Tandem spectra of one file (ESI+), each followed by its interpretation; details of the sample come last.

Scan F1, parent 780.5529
Top (>50%): 721.4746, 780.5491 [C44H79NO8P+ precursor] | High (20-50%): 597.4756 | Mid (5-20%): 86.0961 [C5H12N+], 100.1125 [C6H14N+], 118.1194, 146.9837 [C4H4O4P+], 184.0739 [C5H15NO4P+], 226.9454, 437.2805 [C25H42O4P+], 482.4226, 483.3633, 535.4611, 575.4988, 579.5196, 604.5217, 605.5508 [C39H73O4+], 681.5875, 722.4628 | Low (<5%): 83.0847 [C6H11+], 212.9721, 262.2447, 294.9370, 455.3592, 465.4024, 502.3307 [C26H49NO6P+], 508.7989, 508.8867, 562.4769, 620.9617, 627.5477, 634.6382, 685.5425, 714.8030, 746.9638, 748.9770
Assignment: Tentative composition C44H79NO8P+. Likely class: Glycerophospholipids. (p = 0.66).

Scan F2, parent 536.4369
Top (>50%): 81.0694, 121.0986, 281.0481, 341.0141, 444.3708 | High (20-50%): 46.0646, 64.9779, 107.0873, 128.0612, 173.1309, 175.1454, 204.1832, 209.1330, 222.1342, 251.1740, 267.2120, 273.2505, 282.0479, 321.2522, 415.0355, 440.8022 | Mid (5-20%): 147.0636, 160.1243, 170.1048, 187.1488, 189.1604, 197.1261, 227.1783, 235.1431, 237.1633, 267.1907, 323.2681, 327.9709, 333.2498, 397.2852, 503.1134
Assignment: Small ions: 81.0694 C6H9+, 46.0646 C2H8N+.

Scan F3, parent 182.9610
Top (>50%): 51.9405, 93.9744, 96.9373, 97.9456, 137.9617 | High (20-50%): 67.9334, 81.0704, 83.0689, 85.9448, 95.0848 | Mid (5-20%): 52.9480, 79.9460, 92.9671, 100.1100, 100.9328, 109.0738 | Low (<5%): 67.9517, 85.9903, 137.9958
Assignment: Reads as inorganic or metal-containing ion. (p = 0.80).

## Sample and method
Species: Homo sapiens
Mass spectrometer: 6545 Q-TOF LC/MS
Study: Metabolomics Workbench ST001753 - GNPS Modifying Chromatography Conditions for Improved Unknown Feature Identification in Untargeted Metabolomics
